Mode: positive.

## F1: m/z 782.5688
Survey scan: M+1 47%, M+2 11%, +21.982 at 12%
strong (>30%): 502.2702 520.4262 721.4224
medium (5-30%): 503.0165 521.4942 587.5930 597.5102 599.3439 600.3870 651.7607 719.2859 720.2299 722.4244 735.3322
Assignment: Ion formula probably C44H81NO8P+. (p = 0.64). It comes off at 2629 s. Collision energy 35.
Peak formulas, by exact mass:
- 521.4942 C34H65O3+

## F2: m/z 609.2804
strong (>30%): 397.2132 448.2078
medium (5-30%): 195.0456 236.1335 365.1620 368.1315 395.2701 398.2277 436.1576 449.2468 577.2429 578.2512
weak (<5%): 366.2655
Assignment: [M+H]+ of C33H40N2O9; best candidate, uncertain: Reserpine, COC(=O)C1C2CC3c4[nH]c5cc(OC)ccc5c4CCN3CC2CC(OC(=O)c2cc(OC)c(OC)c(OC)c2)C1OC. (p = 0.56). It comes off at 2629 s. Collision energy 35.
Peak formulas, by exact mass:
- 436.1576 C21H26NO9+
- 368.1315 C17H22NO8+
- 195.0456 C13H7O2+
Ranked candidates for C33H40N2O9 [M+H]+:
- Reserpine, COC(=O)C1C2CC3c4[nH]c5cc(OC)ccc5c4CCN3CC2CC(OC(=O)c2cc(OC)c(OC)c(OC)c2)C1OC, p=0.56
- Methoserpidine, COC(=O)C1C2CC3c4[nH]c5ccc(OC)cc5c4CCN3CC2CC(OC(=O)c2cc(OC)c(OC)c(OC)c2)C1OC, p=0.25
- none of these, p=0.19

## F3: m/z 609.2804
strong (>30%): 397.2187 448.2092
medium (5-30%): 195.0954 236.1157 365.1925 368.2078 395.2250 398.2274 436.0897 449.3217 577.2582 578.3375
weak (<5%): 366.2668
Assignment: Ion formula probably C33H41N2O9+. It comes off at 2630 s. Collision energy 35.

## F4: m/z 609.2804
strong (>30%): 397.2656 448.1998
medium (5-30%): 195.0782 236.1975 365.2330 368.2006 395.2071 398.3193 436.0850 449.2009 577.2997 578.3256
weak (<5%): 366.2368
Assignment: [M+H]+ of C33H40N2O9; probably Reserpine, COC(=O)C1C2CC3c4[nH]c5cc(OC)ccc5c4CCN3CC2CC(OC(=O)c2cc(OC)c(OC)c(OC)c2)C1OC or a near isomer. A better scan would help confirm this. (p = 0.72). It comes off at 2632 s. Collision energy 35.
Peak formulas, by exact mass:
- 397.2656 C28H33N2+
- 395.2071 C21H31O7+
- 368.2006 C26H26NO+
- 365.2330 C21H33O5+
- 195.0782 C9H11N2O3+
Ranked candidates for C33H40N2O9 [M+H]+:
- Reserpine, COC(=O)C1C2CC3c4[nH]c5cc(OC)ccc5c4CCN3CC2CC(OC(=O)c2cc(OC)c(OC)c(OC)c2)C1OC, p=0.40
- Methoserpidine, COC(=O)C1C2CC3c4[nH]c5ccc(OC)cc5c4CCN3CC2CC(OC(=O)c2cc(OC)c(OC)c(OC)c2)C1OC, p=0.03
- none of these, p=0.57

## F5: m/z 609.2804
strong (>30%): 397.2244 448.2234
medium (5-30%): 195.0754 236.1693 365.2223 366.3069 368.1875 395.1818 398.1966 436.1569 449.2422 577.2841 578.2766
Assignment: [M+H]+ of C33H40N2O9; probably Reserpine, COC(=O)C1C2CC3c4[nH]c5cc(OC)ccc5c4CCN3CC2CC(OC(=O)c2cc(OC)c(OC)c(OC)c2)C1OC or a near isomer. A better scan would help confirm this. (p = 0.79). It comes off at 2633 s. Collision energy 35.
Peak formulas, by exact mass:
- 449.2422 C27H33N2O4+
- 436.1569 C21H26NO9+
- 398.1966 C23H28NO5+
- 368.1875 C22H26NO4+
- 365.2223 C23H29N2O2+
- 195.0754 C9H11N2O3+
Ranked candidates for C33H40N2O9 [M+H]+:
- Reserpine, COC(=O)C1C2CC3c4[nH]c5cc(OC)ccc5c4CCN3CC2CC(OC(=O)c2cc(OC)c(OC)c(OC)c2)C1OC, p=0.40
- Methoserpidine, COC(=O)C1C2CC3c4[nH]c5ccc(OC)cc5c4CCN3CC2CC(OC(=O)c2cc(OC)c(OC)c(OC)c2)C1OC, p=0.13
- none of these, p=0.47

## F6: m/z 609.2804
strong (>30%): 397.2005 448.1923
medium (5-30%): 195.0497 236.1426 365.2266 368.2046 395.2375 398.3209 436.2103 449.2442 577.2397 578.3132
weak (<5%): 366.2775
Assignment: [M+H]+ of C33H40N2O9; best candidate, uncertain: Reserpine, COC(=O)C1C2CC3c4[nH]c5cc(OC)ccc5c4CCN3CC2CC(OC(=O)c2cc(OC)c(OC)c(OC)c2)C1OC. A better scan would help confirm this. (p = 0.52). It comes off at 2635 s. Collision energy 35.
Peak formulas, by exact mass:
- 436.2103 C26H30NO5+
- 368.2046 C19H30NO6+
- 366.2775 C25H36NO+
- 236.1426 C17H18N+
- 195.0497 C6H11O7+
Ranked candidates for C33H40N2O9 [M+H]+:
- Reserpine, COC(=O)C1C2CC3c4[nH]c5cc(OC)ccc5c4CCN3CC2CC(OC(=O)c2cc(OC)c(OC)c(OC)c2)C1OC, p=0.52
- Methoserpidine, COC(=O)C1C2CC3c4[nH]c5ccc(OC)cc5c4CCN3CC2CC(OC(=O)c2cc(OC)c(OC)c(OC)c2)C1OC, p=0.08
- none of these, p=0.40

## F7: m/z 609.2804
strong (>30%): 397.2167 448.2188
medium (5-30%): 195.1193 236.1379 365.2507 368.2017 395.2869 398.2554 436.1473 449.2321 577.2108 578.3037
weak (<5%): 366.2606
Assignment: [M+H]+ of C33H40N2O9; best candidate, uncertain: Reserpine, COC(=O)C1C2CC3c4[nH]c5cc(OC)ccc5c4CCN3CC2CC(OC(=O)c2cc(OC)c(OC)c(OC)c2)C1OC. Likely class: Corynanthean-type alkaloids. (p = 0.56). It comes off at 2636 s. Collision energy 35.
Peak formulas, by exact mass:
- 368.2017 C26H26NO+
Ranked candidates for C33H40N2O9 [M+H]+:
- Reserpine, COC(=O)C1C2CC3c4[nH]c5cc(OC)ccc5c4CCN3CC2CC(OC(=O)c2cc(OC)c(OC)c(OC)c2)C1OC, p=0.56
- Methoserpidine, COC(=O)C1C2CC3c4[nH]c5ccc(OC)cc5c4CCN3CC2CC(OC(=O)c2cc(OC)c(OC)c(OC)c2)C1OC, p=0.07
- none of these, p=0.37

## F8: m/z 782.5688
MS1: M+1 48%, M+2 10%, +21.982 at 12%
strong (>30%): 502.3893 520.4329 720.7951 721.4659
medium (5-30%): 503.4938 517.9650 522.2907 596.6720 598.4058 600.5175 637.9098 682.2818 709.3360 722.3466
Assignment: Tentatively the lipid PC 36:4 (C44H80NO8P, [M+H]+). It comes off at 2638 s. Collision energy 35.

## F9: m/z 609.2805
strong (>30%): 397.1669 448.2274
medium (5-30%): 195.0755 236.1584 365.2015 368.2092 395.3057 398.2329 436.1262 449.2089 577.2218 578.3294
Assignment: [M+H]+ of C33H40N2O9; best candidate, uncertain: Reserpine, COC(=O)C1C2CC3c4[nH]c5cc(OC)ccc5c4CCN3CC2CC(OC(=O)c2cc(OC)c(OC)c(OC)c2)C1OC. A better scan would help confirm this. (p = 0.52). It comes off at 2638 s. Collision energy 35.
Peak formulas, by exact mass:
- 448.2274 C31H30NO2+
- 398.2329 C24H32NO4+
- 365.2015 C26H25N2+
- 195.0755 C9H11N2O3+
Ranked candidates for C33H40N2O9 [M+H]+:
- Reserpine, COC(=O)C1C2CC3c4[nH]c5cc(OC)ccc5c4CCN3CC2CC(OC(=O)c2cc(OC)c(OC)c(OC)c2)C1OC, p=0.52
- Methoserpidine, COC(=O)C1C2CC3c4[nH]c5ccc(OC)cc5c4CCN3CC2CC(OC(=O)c2cc(OC)c(OC)c(OC)c2)C1OC, p=0.20
- none of these, p=0.28

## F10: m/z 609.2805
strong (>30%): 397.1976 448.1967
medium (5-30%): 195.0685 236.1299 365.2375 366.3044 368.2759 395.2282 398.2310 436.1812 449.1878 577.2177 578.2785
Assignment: [M+H]+ of C33H40N2O9; best candidate, uncertain: Reserpine, COC(=O)C1C2CC3c4[nH]c5cc(OC)ccc5c4CCN3CC2CC(OC(=O)c2cc(OC)c(OC)c(OC)c2)C1OC. (p = 0.62). It comes off at 2639 s. Collision energy 35.
Peak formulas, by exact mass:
- 449.1878 C22H29N2O8+
- 448.1967 C23H30NO8+
- 398.2310 C24H32NO4+
- 236.1299 C13H18NO3+
Ranked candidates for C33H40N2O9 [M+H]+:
- Reserpine, COC(=O)C1C2CC3c4[nH]c5cc(OC)ccc5c4CCN3CC2CC(OC(=O)c2cc(OC)c(OC)c(OC)c2)C1OC, p=0.62
- Methoserpidine, COC(=O)C1C2CC3c4[nH]c5ccc(OC)cc5c4CCN3CC2CC(OC(=O)c2cc(OC)c(OC)c(OC)c2)C1OC, p=0.08
- none of these, p=0.30

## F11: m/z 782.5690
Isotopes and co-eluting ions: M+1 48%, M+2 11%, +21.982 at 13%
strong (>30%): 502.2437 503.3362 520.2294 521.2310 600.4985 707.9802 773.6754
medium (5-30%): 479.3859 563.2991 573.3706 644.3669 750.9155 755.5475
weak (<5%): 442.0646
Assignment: Ion formula probably C44H81NO8P+. Some main peaks are unassigned, so the spectrum may be mixed. It comes off at 2640 s. Collision energy 35.

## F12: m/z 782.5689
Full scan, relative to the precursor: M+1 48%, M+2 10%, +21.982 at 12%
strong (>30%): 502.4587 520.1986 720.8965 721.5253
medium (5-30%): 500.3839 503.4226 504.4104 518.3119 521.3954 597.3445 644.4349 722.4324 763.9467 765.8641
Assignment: Tentatively the lipid PC 36:4 (C44H80NO8P, [M+H]+). It comes off at 2640 s. Collision energy 35.

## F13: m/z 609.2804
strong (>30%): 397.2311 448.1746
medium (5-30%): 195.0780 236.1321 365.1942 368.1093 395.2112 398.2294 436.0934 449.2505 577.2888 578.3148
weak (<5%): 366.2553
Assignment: [M+H]+ of C33H40N2O9; best candidate, uncertain: Reserpine, COC(=O)C1C2CC3c4[nH]c5cc(OC)ccc5c4CCN3CC2CC(OC(=O)c2cc(OC)c(OC)c(OC)c2)C1OC. A better scan would help confirm this. (p = 0.58). It comes off at 2641 s. Collision energy 35.
Peak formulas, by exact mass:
- 448.1746 C26H26NO6+
- 395.2112 C27H27N2O+
- 195.0780 C9H11N2O3+
Ranked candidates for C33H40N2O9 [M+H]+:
- Reserpine, COC(=O)C1C2CC3c4[nH]c5cc(OC)ccc5c4CCN3CC2CC(OC(=O)c2cc(OC)c(OC)c(OC)c2)C1OC, p=0.58
- Methoserpidine, COC(=O)C1C2CC3c4[nH]c5ccc(OC)cc5c4CCN3CC2CC(OC(=O)c2cc(OC)c(OC)c(OC)c2)C1OC, p=0.06
- none of these, p=0.36

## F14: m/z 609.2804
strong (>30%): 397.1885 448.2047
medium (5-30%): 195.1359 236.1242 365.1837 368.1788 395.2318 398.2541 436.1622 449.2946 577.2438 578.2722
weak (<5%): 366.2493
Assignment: [M+H]+ of C33H40N2O9; best candidate, uncertain: Reserpine, COC(=O)C1C2CC3c4[nH]c5cc(OC)ccc5c4CCN3CC2CC(OC(=O)c2cc(OC)c(OC)c(OC)c2)C1OC. (p = 0.56). It comes off at 2642 s. Collision energy 35.
Peak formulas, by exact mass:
- 436.1622 C21H26NO9+
- 395.2318 C24H31N2O3+
Ranked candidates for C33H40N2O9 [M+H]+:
- Reserpine, COC(=O)C1C2CC3c4[nH]c5cc(OC)ccc5c4CCN3CC2CC(OC(=O)c2cc(OC)c(OC)c(OC)c2)C1OC, p=0.56
- Methoserpidine, COC(=O)C1C2CC3c4[nH]c5ccc(OC)cc5c4CCN3CC2CC(OC(=O)c2cc(OC)c(OC)c(OC)c2)C1OC, p=0.10
- none of these, p=0.34

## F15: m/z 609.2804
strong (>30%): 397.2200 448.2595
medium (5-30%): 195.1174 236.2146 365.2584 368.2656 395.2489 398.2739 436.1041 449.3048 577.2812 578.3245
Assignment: Ion formula probably C33H41N2O9+. (p = 0.52). It comes off at 2644 s. Collision energy 35.
Peak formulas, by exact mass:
- 449.3048 C30H41O3+
- 436.1041 C23H18NO8+
- 395.2489 C28H31N2+
- 365.2584 C24H33N2O+
- 195.1174 C15H15+

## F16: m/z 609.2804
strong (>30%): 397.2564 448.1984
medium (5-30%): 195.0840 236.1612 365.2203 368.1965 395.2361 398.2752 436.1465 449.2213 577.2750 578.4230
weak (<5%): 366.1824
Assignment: Ion formula probably C33H41N2O9+. A better scan would help confirm this. It comes off at 2645 s. Collision energy 35.

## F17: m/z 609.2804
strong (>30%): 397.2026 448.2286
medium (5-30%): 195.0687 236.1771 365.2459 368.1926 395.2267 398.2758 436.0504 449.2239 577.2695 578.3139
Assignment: Likely formula C33H40N2O9 ([M+H]+, ion C33H41N2O9+). A better scan would help confirm this. (p = 0.71). It comes off at 2647 s. Collision energy 35.
Peak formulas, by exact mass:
- 397.2026 C24H29O5+
- 368.1926 C15H30NO9+
Ranked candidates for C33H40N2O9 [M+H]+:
- Reserpine, COC(=O)C1C2CC3c4[nH]c5cc(OC)ccc5c4CCN3CC2CC(OC(=O)c2cc(OC)c(OC)c(OC)c2)C1OC, p=0.30
- Methoserpidine, COC(=O)C1C2CC3c4[nH]c5ccc(OC)cc5c4CCN3CC2CC(OC(=O)c2cc(OC)c(OC)c(OC)c2)C1OC, p=0.15
- none of these, p=0.55

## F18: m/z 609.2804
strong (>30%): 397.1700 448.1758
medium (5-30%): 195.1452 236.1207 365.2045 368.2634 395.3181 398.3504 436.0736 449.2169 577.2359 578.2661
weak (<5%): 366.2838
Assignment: [M+H]+ of C33H40N2O9; best candidate, uncertain: Reserpine, COC(=O)C1C2CC3c4[nH]c5cc(OC)ccc5c4CCN3CC2CC(OC(=O)c2cc(OC)c(OC)c(OC)c2)C1OC. A better scan would help confirm this. (p = 0.57). It comes off at 2648 s. Collision energy 35.
Peak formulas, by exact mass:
- 449.2169 C24H33O8+
- 448.1758 C26H26NO6+
Ranked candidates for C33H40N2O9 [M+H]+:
- Reserpine, COC(=O)C1C2CC3c4[nH]c5cc(OC)ccc5c4CCN3CC2CC(OC(=O)c2cc(OC)c(OC)c(OC)c2)C1OC, p=0.57
- Methoserpidine, COC(=O)C1C2CC3c4[nH]c5ccc(OC)cc5c4CCN3CC2CC(OC(=O)c2cc(OC)c(OC)c(OC)c2)C1OC, p=0.08
- none of these, p=0.35

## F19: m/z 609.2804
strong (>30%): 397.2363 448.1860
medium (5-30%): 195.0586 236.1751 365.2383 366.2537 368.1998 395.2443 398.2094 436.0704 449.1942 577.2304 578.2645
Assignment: [M+H]+ of C33H40N2O9; best candidate, uncertain: Reserpine, COC(=O)C1C2CC3c4[nH]c5cc(OC)ccc5c4CCN3CC2CC(OC(=O)c2cc(OC)c(OC)c(OC)c2)C1OC. A better scan would help confirm this. (p = 0.58). It comes off at 2650 s. Collision energy 35.
Peak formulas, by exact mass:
- 398.2094 C27H28NO2+
- 368.1998 C26H26NO+
Ranked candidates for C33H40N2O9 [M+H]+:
- Reserpine, COC(=O)C1C2CC3c4[nH]c5cc(OC)ccc5c4CCN3CC2CC(OC(=O)c2cc(OC)c(OC)c(OC)c2)C1OC, p=0.58
- Methoserpidine, COC(=O)C1C2CC3c4[nH]c5ccc(OC)cc5c4CCN3CC2CC(OC(=O)c2cc(OC)c(OC)c(OC)c2)C1OC, p=0.08
- none of these, p=0.34

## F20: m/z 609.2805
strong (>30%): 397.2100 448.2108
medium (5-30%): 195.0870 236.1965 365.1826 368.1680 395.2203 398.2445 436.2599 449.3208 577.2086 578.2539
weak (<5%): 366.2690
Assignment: [M+H]+ of C33H40N2O9; best candidate, uncertain: Reserpine, COC(=O)C1C2CC3c4[nH]c5cc(OC)ccc5c4CCN3CC2CC(OC(=O)c2cc(OC)c(OC)c(OC)c2)C1OC. (p = 0.56). It comes off at 2651 s. Collision energy 35.
Peak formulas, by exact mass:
- 448.2108 C27H30NO5+
- 397.2100 C23H29N2O4+
- 195.0870 C7H15O6+
Ranked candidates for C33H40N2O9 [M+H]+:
- Reserpine, COC(=O)C1C2CC3c4[nH]c5cc(OC)ccc5c4CCN3CC2CC(OC(=O)c2cc(OC)c(OC)c(OC)c2)C1OC, p=0.56
- Methoserpidine, COC(=O)C1C2CC3c4[nH]c5ccc(OC)cc5c4CCN3CC2CC(OC(=O)c2cc(OC)c(OC)c(OC)c2)C1OC, p=0.15
- none of these, p=0.29

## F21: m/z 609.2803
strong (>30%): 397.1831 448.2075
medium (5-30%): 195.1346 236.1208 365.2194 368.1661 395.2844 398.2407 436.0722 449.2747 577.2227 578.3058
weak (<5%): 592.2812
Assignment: [M+H]+ of C33H40N2O9; best candidate, uncertain: Reserpine, COC(=O)C1C2CC3c4[nH]c5cc(OC)ccc5c4CCN3CC2CC(OC(=O)c2cc(OC)c(OC)c(OC)c2)C1OC. A better scan would help confirm this. (p = 0.51). It comes off at 2653 s. Collision energy 35.
Peak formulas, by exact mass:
- 368.1661 C25H22NO2+
- 195.1346 C7H19N2O4+
Ranked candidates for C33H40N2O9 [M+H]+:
- Reserpine, COC(=O)C1C2CC3c4[nH]c5cc(OC)ccc5c4CCN3CC2CC(OC(=O)c2cc(OC)c(OC)c(OC)c2)C1OC, p=0.51
- Methoserpidine, COC(=O)C1C2CC3c4[nH]c5ccc(OC)cc5c4CCN3CC2CC(OC(=O)c2cc(OC)c(OC)c(OC)c2)C1OC, p=0.13
- none of these, p=0.36

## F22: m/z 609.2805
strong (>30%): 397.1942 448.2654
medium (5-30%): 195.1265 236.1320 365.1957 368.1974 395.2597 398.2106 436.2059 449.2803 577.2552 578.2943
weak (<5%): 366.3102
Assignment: [M+H]+ of C33H40N2O9; best candidate, uncertain: Reserpine, COC(=O)C1C2CC3c4[nH]c5cc(OC)ccc5c4CCN3CC2CC(OC(=O)c2cc(OC)c(OC)c(OC)c2)C1OC. A better scan would help confirm this. (p = 0.52). It comes off at 2654 s. Collision energy 35.
Peak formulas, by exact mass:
- 577.2552 C32H37N2O8+ (CH4O lost)
- 449.2803 C28H37N2O3+
- 398.2106 C27H28NO2+
- 395.2597 C26H35O3+
- 365.1957 C20H29O6+
Ranked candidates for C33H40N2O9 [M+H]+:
- Reserpine, COC(=O)C1C2CC3c4[nH]c5cc(OC)ccc5c4CCN3CC2CC(OC(=O)c2cc(OC)c(OC)c(OC)c2)C1OC, p=0.52
- Methoserpidine, COC(=O)C1C2CC3c4[nH]c5ccc(OC)cc5c4CCN3CC2CC(OC(=O)c2cc(OC)c(OC)c(OC)c2)C1OC, p=0.11
- none of these, p=0.37

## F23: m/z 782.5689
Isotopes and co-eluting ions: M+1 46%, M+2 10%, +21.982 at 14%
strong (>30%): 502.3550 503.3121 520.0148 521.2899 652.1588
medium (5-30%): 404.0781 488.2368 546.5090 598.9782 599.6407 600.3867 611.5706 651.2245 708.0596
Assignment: Ion formula probably C44H81NO8P+. Some main peaks are unassigned, so the spectrum may be mixed. It comes off at 2655 s. Collision energy 35.

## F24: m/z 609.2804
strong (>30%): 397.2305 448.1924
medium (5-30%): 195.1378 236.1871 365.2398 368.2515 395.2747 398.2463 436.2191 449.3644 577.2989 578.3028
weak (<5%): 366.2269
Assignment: Ion formula probably C33H41N2O9+. A better scan would help confirm this. It comes off at 2657 s. Collision energy 35.

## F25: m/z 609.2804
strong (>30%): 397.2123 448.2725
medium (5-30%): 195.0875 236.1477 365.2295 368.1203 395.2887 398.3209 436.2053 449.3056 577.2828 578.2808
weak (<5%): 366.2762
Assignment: [M+H]+ of C33H40N2O9; best candidate, uncertain: Reserpine, COC(=O)C1C2CC3c4[nH]c5cc(OC)ccc5c4CCN3CC2CC(OC(=O)c2cc(OC)c(OC)c(OC)c2)C1OC. Likely class: Corynanthean-type alkaloids. (p = 0.56). It comes off at 2659 s. Collision energy 35.
Peak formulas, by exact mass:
- 449.3056 C30H41O3+
- 236.1477 C10H22NO5+
- 195.0875 C7H15O6+
Ranked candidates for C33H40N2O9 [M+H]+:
- Reserpine, COC(=O)C1C2CC3c4[nH]c5cc(OC)ccc5c4CCN3CC2CC(OC(=O)c2cc(OC)c(OC)c(OC)c2)C1OC, p=0.56
- Methoserpidine, COC(=O)C1C2CC3c4[nH]c5ccc(OC)cc5c4CCN3CC2CC(OC(=O)c2cc(OC)c(OC)c(OC)c2)C1OC, p=0.06
- none of these, p=0.38

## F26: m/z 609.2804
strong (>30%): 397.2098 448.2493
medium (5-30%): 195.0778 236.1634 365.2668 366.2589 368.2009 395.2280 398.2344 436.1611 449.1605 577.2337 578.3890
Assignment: Ion formula probably C33H41N2O9+. (p = 0.66). It comes off at 2660 s. Collision energy 35.
Peak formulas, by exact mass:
- 449.1605 C26H25O7+
- 448.2493 C28H34NO4+
- 436.1611 C21H26NO9+
- 398.2344 C24H32NO4+
- 368.2009 C26H26NO+
- 236.1634 C14H22NO2+
- 195.0778 C9H11N2O3+
Ranked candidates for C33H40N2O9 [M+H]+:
- Methoserpidine, COC(=O)C1C2CC3c4[nH]c5ccc(OC)cc5c4CCN3CC2CC(OC(=O)c2cc(OC)c(OC)c(OC)c2)C1OC, p=0.31
- Reserpine, COC(=O)C1C2CC3c4[nH]c5cc(OC)ccc5c4CCN3CC2CC(OC(=O)c2cc(OC)c(OC)c(OC)c2)C1OC, p=0.17
- none of these, p=0.52

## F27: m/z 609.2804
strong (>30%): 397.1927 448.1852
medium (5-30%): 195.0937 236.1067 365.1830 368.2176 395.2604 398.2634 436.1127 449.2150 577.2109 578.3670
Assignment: [M+H]+ of C33H40N2O9; best candidate, uncertain: Reserpine, COC(=O)C1C2CC3c4[nH]c5cc(OC)ccc5c4CCN3CC2CC(OC(=O)c2cc(OC)c(OC)c(OC)c2)C1OC. A better scan would help confirm this. (p = 0.51). It comes off at 2662 s. Collision energy 35.
Peak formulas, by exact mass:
- 236.1067 C16H14NO+
Ranked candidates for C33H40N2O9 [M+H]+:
- Reserpine, COC(=O)C1C2CC3c4[nH]c5cc(OC)ccc5c4CCN3CC2CC(OC(=O)c2cc(OC)c(OC)c(OC)c2)C1OC, p=0.51
- Methoserpidine, COC(=O)C1C2CC3c4[nH]c5ccc(OC)cc5c4CCN3CC2CC(OC(=O)c2cc(OC)c(OC)c(OC)c2)C1OC, p=0.17
- COC(=O)C1=C(OC)C(OC(=O)c2cc(OC)c(OC)c(OC)c2)CC2CN3CCC4c5ccc(OC)cc5NC4C3CC12, p=0.03
- none of these, p=0.29

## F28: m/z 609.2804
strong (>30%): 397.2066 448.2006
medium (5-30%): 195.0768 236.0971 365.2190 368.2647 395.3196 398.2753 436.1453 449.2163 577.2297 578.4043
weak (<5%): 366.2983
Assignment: [M+H]+ of C33H40N2O9; a weak lead is Reserpine, COC(=O)C1C2CC3c4[nH]c5cc(OC)ccc5c4CCN3CC2CC(OC(=O)c2cc(OC)c(OC)c(OC)c2)C1OC or something close to it. (p = 0.52). It comes off at 2663 s. Collision energy 35.
Peak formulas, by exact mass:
- 449.2163 C24H33O8+
- 195.0768 C9H11N2O3+
Ranked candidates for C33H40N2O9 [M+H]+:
- Reserpine, COC(=O)C1C2CC3c4[nH]c5cc(OC)ccc5c4CCN3CC2CC(OC(=O)c2cc(OC)c(OC)c(OC)c2)C1OC, p=0.32
- Methoserpidine, COC(=O)C1C2CC3c4[nH]c5ccc(OC)cc5c4CCN3CC2CC(OC(=O)c2cc(OC)c(OC)c(OC)c2)C1OC, p=0.21
- COC(=O)C1C2CC3c4[nH]c5cc(CO)ccc5c4CCN3CC2CC(OC(=O)c2cc(OC)c(OC)c(OC)c2)C1OC, p=0.04
- COC(=O)C1C2CC3C4N=c5cc(OC)ccc5=C4CCN3CC2CC(OC(=O)c2cc(OC)c(OC)c(OC)c2)C1OC, p=0.03
- none of these, p=0.40

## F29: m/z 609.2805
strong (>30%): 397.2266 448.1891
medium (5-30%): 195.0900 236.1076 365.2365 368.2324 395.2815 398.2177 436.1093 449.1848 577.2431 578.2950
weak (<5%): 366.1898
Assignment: [M+H]+ of C33H40N2O9; best candidate, uncertain: Reserpine, COC(=O)C1C2CC3c4[nH]c5cc(OC)ccc5c4CCN3CC2CC(OC(=O)c2cc(OC)c(OC)c(OC)c2)C1OC. (p = 0.61). It comes off at 2665 s. Collision energy 35.
Peak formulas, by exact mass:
- 448.1891 C30H26NO3+
- 398.2177 C20H32NO7+
- 397.2266 C27H29N2O+
- 366.1898 C19H28NO6+
- 236.1076 C16H14NO+
- 195.0900 C13H11N2+
Ranked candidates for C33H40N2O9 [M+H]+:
- Reserpine, COC(=O)C1C2CC3c4[nH]c5cc(OC)ccc5c4CCN3CC2CC(OC(=O)c2cc(OC)c(OC)c(OC)c2)C1OC, p=0.61
- Methoserpidine, COC(=O)C1C2CC3c4[nH]c5ccc(OC)cc5c4CCN3CC2CC(OC(=O)c2cc(OC)c(OC)c(OC)c2)C1OC, p=0.27
- none of these, p=0.12

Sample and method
Species named by the depositors: Cucurbita maxima
Mass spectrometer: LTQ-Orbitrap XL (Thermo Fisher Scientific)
Sample metadata: organism: Cucurbita maxima; isolate: KDRI2022_SE67_CM0001; treatment: raw; tissue: fruit
Study: LC-MS analysis of boiled squash
